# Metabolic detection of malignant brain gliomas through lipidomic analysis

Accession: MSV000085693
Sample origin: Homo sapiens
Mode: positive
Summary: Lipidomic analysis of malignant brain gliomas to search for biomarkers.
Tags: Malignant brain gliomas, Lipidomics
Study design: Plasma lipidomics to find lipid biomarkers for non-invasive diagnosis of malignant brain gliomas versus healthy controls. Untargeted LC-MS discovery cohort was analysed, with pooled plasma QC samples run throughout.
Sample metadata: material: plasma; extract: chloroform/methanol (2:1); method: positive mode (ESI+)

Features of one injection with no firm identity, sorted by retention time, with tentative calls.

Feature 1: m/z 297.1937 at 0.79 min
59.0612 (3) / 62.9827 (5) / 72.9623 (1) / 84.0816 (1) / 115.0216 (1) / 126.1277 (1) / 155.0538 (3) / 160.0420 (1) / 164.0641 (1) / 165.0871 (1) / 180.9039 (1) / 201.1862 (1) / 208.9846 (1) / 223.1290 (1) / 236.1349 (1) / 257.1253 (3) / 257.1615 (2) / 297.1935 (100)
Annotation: Tentative composition C17H26N2NaO+. This ion alone may not settle the call.

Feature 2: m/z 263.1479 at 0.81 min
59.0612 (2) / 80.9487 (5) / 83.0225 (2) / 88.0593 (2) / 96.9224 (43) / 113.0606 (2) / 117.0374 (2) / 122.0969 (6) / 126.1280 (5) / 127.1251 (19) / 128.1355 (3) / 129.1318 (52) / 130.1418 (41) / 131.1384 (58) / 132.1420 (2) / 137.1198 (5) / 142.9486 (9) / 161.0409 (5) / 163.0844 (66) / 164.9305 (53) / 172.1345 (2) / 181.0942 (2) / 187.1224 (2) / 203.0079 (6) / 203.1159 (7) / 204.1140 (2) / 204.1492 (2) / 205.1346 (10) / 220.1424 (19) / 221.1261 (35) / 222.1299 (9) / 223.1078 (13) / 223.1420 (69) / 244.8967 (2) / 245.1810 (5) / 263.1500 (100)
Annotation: Neutral losses: HNCO to 220.1424. By mass alone: 126.1280 C8H16N+, 122.0969 C8H12N+. No confident formula. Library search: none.

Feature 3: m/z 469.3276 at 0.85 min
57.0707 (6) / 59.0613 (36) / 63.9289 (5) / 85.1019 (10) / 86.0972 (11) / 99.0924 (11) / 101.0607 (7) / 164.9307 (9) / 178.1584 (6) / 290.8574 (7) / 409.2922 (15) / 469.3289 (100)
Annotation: By mass alone: 99.0924 C5H11N2+, 86.0972 C5H12N+, 85.1019 C6H13+. Possible markers: 86.0972 (leucine or isoleucine immonium). No confident formula. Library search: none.

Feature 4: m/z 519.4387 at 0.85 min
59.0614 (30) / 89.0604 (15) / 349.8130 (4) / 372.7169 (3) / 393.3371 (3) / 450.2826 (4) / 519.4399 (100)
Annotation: The ion is C31H60NaO4+. This ion alone may not settle the call.

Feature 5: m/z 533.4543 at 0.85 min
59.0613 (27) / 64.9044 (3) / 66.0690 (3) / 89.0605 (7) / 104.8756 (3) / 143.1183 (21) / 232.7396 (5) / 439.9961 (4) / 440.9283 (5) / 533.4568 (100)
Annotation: The ion is C32H62NaO4+. This ion alone may not settle the call.

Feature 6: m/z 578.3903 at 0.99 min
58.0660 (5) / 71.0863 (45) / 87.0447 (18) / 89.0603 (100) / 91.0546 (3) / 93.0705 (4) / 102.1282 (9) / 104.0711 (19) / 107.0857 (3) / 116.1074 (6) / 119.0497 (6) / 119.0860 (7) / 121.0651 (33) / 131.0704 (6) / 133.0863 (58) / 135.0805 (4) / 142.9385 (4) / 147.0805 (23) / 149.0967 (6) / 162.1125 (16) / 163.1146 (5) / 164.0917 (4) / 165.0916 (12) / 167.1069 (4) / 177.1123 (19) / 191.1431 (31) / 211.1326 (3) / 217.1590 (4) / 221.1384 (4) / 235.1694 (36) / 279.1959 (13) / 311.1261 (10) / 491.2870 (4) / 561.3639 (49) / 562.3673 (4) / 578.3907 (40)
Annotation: [M+NH4]+ of C29H52O10; a weak lead is CCCCCc1ccc(OCCOCCOCCOCCOCCOCCOCCOCCOCCO)cc1 or something close to it. Estimated probability 0.52.
Peak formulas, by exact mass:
- m/z 71.0863 C5H11+
- m/z 87.0447 C4H7O2+
- m/z 89.0603 C4H9O2+
- m/z 93.0705 C7H9+
- m/z 119.0497 C8H7O+
- m/z 119.0860 C9H11+
- m/z 121.0651 C8H9O+
- m/z 131.0704 C6H11O3+
- m/z 133.0863 C6H13O3+
- m/z 135.0805 C9H11O+
- m/z 147.0805 C10H11O+
- m/z 149.0967 C10H13O+
- m/z 162.1125 C7H16NO3+
- m/z 165.0916 C10H13O2+
- m/z 167.1069 C10H15O2+
- m/z 177.1123 C8H17O4+
- m/z 191.1431 C13H19O+
- m/z 217.1590 C15H21O+
- m/z 235.1694 C15H23O2+
- m/z 279.1959 C17H27O3+
- m/z 578.3907 C29H56NO10+ (precursor)
Ranked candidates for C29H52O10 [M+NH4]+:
- CCCCCc1ccc(OCCOCCOCCOCCOCCOCCOCCOCCOCCO)cc1 (0.22)
- CCC(C)(C)c1ccc(OCCOCCOCCOCCOCCOCCOCCOCCOCCO)cc1 (in silico) (0.08)
- something else (0.70)

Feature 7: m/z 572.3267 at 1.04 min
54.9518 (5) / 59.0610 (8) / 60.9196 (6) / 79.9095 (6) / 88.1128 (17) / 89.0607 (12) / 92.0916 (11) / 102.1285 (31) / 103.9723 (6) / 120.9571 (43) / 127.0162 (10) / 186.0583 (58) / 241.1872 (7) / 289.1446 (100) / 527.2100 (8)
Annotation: By mass alone: 102.1285 C6H16N+, 88.1128 C5H14N+, 59.0610 C2H7N2+. No confident formula. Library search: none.

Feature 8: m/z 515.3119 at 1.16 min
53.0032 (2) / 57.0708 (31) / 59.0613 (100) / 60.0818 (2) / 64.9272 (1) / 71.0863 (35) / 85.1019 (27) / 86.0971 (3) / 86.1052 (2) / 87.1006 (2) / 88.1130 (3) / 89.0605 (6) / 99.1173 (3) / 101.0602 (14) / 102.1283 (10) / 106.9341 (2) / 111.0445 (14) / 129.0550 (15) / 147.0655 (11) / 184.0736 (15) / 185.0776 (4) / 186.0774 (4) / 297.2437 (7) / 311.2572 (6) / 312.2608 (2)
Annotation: By mass alone: 147.0655 C6H11O4+, 129.0550 C6H9O3+, 111.0445 C6H7O2+, 102.1283 C6H16N+, 101.0602 C5H9O2+, 89.0605 C4H9O2+, 85.1019 C6H13+. No confident formula. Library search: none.

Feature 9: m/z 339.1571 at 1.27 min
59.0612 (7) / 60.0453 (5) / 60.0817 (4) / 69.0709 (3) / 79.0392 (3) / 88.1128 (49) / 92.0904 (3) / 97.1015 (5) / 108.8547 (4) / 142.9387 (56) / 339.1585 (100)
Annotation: By mass alone: 97.1015 C7H13+, 88.1128 C5H14N+. No confident formula. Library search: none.

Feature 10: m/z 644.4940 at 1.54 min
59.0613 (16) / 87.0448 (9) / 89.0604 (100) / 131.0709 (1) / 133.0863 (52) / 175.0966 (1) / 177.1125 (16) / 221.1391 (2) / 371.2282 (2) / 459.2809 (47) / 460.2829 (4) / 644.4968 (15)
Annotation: Likely formula C32H66O11 ([M+NH4]+, ion C32H70NO11+). Likely class: Organooxygen compounds. Estimated probability 0.90.
Peak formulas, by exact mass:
- m/z 87.0448 C4H7O2+
- m/z 89.0604 C4H9O2+
- m/z 133.0863 C6H13O3+
- m/z 177.1125 C8H17O4+
- m/z 459.2809 C20H43O11+ (C12H27N lost)
- m/z 644.4968 C32H70NO11+ (precursor)
Ranked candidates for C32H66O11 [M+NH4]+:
- CCCCCCCCCCCCOCCOCCOCCOCCOCCOCCOCCOCCOCCOCCO (0.37)
- CC(C)CC(C)CC(CC(C)C)OCCOCCOCCOCCOCCOCCOCCOCCOCCOCCO (0.06)
- CCCCCCCCCCC(C)OCCOCCOCCOCCOCCOCCOCCOCCOCCOCCO (in silico) (0.04)
- something else (0.53)

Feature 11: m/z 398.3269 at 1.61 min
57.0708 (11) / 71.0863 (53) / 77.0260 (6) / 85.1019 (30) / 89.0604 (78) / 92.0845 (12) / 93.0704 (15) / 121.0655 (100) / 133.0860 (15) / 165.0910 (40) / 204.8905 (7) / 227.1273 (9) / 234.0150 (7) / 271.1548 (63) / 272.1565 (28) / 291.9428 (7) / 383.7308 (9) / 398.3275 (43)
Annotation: Likely formula C23H40O4 ([M+NH4]+, ion C23H44NO4+). Likely class: Phenol ethers. Estimated probability 0.85.
Peak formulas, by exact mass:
- m/z 57.0708 C4H9+
- m/z 71.0863 C5H11+
- m/z 85.1019 C6H13+
- m/z 93.0704 C7H9+
- m/z 121.0655 C8H9O+
- m/z 165.0910 C10H13O2+
- m/z 398.3275 C23H44NO4+ (precursor)

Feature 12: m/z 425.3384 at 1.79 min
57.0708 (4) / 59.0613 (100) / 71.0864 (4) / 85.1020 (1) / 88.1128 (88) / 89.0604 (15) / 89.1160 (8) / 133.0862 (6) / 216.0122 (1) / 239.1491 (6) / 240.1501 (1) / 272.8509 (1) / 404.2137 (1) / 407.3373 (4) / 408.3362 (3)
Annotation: By mass alone: 133.0862 C6H13O3+, 89.0604 C4H9O2+, 88.1128 C5H14N+. No confident formula. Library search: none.

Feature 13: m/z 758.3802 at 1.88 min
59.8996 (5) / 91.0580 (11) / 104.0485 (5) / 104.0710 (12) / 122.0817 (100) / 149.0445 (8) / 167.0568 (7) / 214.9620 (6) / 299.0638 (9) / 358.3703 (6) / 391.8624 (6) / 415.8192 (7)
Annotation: By mass alone: 167.0568 C6H7N4O2+, 122.0817 C4H12NO3+, 104.0710 C4H10NO2+. No confident formula. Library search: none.

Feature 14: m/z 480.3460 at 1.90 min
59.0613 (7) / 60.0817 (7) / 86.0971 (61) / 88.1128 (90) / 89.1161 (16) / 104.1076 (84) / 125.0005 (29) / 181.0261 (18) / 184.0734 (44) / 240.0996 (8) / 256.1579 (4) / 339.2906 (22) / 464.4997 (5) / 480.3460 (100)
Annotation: Probably LPC O-16:1, C24H50NO6P, as [M+H]+. Estimated probability 0.88.
Peak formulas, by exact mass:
- m/z 60.0817 C3H10N+
- m/z 86.0971 C5H12N+
- m/z 88.1128 C5H14N+
- m/z 104.1076 C5H14NO+
- m/z 125.0005 C2H6O4P+
- m/z 181.0261 C5H10O5P+
- m/z 184.0734 C5H15NO4P+
- m/z 240.0996 C8H19NO5P+
- m/z 339.2906 C21H39O3+ (C3H12NO3P lost)
- m/z 480.3460 C24H51NO6P+ (precursor)

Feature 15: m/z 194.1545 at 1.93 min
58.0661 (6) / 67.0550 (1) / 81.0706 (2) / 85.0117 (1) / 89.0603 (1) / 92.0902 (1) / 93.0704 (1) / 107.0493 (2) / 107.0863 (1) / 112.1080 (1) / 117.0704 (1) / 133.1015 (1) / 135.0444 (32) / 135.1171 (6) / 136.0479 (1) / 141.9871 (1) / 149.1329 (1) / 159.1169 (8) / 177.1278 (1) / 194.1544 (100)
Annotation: Likely formula C12H19NO ([M+H]+, ion C12H20NO+).
